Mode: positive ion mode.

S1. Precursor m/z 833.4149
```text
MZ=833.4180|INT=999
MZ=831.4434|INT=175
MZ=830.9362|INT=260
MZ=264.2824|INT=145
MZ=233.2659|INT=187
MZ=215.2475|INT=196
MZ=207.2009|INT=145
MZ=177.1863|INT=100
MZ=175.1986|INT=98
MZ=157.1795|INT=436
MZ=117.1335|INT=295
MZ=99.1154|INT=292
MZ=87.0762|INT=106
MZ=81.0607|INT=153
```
Low-mass fragments fit 99.1154 C7H15+. Formula: undetermined. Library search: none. Retention time: 577 s.

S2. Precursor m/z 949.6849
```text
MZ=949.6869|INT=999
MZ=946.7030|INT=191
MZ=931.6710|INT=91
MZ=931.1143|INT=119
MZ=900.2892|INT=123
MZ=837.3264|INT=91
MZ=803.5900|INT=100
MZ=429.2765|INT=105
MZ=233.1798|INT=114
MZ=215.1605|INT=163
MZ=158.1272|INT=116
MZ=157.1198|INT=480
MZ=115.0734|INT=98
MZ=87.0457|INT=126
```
Mass differences fit H2O to 931.6710. Low-mass fragments fit 158.1272 C7H16N3O+. Formula: undetermined. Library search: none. Retention time: 638 s.

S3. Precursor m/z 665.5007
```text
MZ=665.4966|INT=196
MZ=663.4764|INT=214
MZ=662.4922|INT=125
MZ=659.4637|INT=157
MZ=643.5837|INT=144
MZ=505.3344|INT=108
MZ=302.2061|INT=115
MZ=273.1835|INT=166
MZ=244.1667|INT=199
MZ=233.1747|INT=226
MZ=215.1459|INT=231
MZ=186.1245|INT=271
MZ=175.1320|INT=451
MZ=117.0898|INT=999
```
Ranked ion formulas (unconfirmed): C39H69O8+ (score 0.13, explains 55%). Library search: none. Retention time: 470 s.

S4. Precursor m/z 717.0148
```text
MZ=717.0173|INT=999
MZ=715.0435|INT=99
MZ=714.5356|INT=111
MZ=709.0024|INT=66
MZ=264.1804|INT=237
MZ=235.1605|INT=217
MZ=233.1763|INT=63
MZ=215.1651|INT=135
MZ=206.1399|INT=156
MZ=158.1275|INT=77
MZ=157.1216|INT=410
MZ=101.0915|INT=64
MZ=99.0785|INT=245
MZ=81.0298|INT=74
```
Low-mass fragments fit 157.1216 C9H17O2+. Formula: undetermined. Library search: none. Retention time: 534 s.

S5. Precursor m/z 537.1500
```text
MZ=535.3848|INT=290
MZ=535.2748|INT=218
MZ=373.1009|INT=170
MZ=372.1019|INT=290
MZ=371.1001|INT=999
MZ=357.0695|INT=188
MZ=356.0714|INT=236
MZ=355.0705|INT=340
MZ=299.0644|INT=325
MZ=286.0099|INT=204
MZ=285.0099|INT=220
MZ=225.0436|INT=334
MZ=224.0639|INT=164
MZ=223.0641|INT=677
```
Reads as siloxane background ion. Confidence 0.95. Retention time: 454 s.

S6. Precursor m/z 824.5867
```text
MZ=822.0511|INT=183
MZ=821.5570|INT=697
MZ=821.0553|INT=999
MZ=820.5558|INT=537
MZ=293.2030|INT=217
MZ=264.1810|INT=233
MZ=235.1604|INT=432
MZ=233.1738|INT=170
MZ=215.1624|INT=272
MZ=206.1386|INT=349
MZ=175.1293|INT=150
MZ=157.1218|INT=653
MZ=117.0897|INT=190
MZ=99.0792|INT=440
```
Low-mass fragments fit 157.1218 C9H17O2+. Formula: undetermined. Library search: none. Retention time: 579 s.

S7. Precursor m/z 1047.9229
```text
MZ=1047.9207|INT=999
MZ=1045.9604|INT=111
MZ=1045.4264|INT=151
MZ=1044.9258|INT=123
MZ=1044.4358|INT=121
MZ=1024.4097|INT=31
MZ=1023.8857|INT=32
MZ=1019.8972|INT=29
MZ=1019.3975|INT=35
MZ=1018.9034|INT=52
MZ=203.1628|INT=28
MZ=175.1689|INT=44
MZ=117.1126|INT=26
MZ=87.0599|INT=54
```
Low-mass fragments fit 117.1126 C4H13N4+. Formula: undetermined. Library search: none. Retention time: 624 s.

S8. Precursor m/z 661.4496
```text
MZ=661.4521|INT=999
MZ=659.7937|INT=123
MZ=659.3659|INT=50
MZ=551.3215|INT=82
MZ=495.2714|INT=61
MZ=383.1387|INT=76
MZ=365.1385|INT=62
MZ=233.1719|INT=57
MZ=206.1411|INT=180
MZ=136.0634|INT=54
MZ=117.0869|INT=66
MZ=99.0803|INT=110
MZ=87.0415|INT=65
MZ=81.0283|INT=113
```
Low-mass fragments fit 99.0803 C6H11O+. Formula: undetermined. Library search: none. Retention time: 653 s.

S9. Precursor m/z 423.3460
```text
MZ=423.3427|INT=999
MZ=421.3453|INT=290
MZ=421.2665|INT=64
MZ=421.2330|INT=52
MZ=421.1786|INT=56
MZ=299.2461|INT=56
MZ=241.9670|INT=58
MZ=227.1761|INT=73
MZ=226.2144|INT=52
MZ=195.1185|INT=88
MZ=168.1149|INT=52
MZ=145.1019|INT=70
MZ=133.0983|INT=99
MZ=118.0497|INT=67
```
Low-mass fragments fit 118.0497 C4H8NO3+. Formula: undetermined. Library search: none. Retention time: 483 s.

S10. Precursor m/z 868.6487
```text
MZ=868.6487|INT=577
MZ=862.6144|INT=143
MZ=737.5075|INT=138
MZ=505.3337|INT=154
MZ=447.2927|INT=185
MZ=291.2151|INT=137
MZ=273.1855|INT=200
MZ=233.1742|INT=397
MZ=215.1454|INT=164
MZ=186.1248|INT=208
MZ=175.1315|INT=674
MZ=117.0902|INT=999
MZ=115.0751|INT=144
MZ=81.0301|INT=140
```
Low-mass fragments fit 115.0751 C6H11O2+. Formula: undetermined. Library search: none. Retention time: 547 s.

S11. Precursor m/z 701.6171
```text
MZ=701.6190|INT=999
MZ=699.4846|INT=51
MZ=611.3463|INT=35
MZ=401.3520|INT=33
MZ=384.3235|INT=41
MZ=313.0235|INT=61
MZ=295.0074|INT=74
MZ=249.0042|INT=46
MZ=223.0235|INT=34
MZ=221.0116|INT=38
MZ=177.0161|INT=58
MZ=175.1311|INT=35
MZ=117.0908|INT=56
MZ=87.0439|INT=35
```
Ion formula probably C44H81N2O4+. A better scan would help confirm this. Retention time: 496 s.

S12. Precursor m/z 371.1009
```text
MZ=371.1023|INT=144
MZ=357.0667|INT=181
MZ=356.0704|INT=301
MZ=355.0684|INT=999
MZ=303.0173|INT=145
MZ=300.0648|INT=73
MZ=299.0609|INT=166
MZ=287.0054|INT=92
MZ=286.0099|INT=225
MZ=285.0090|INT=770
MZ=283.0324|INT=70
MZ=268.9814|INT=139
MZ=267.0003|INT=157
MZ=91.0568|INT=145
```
Reads as siloxane background ion. Confidence 0.95. Retention time: 453 s.

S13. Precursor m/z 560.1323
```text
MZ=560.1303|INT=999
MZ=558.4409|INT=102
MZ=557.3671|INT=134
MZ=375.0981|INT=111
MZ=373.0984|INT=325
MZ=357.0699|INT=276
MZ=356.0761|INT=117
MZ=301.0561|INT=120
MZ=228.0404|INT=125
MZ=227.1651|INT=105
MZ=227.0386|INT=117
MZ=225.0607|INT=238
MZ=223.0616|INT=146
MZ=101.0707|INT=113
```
Low-mass fragments fit 101.0707 C4H9N2O+. Formula: undetermined. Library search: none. Retention time: 454 s.

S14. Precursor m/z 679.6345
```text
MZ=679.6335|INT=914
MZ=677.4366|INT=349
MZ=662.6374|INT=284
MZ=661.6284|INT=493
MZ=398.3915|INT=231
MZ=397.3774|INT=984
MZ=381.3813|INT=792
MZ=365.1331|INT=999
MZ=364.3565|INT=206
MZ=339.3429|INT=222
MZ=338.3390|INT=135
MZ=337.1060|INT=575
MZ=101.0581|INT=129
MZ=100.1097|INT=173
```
Ion formula probably C42H83N2O4+. Retention time: 497 s.

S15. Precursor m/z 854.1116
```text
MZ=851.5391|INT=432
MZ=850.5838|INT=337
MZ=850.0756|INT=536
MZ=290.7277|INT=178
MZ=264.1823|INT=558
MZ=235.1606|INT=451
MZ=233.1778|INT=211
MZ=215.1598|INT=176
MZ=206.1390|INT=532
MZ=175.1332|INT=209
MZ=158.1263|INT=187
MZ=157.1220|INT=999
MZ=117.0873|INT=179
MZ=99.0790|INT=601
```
Low-mass fragments fit 157.1220 C9H17O2+. Formula: undetermined. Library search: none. Retention time: 592 s.

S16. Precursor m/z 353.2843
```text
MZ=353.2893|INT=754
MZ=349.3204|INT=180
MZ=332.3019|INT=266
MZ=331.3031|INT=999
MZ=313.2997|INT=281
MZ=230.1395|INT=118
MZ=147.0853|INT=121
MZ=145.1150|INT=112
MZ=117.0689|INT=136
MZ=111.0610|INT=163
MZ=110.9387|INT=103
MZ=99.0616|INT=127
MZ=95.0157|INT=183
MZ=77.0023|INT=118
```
Low-mass fragments fit 117.0689 C9H9+. Formula: undetermined. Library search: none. Retention time: 487 s.

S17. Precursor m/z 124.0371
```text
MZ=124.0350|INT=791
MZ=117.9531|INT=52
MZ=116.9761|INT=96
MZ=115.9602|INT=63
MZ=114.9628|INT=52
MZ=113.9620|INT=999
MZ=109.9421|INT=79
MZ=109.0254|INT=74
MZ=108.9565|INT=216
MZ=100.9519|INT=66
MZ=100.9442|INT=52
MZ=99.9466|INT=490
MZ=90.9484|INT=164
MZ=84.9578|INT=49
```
Reads as inorganic or metal-containing ion. Confidence 0.80. Retention time: 677 s.

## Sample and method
Source: Homo sapiens
Instrument: maXis
Sample: material: feces
Title: Danone fermentation study
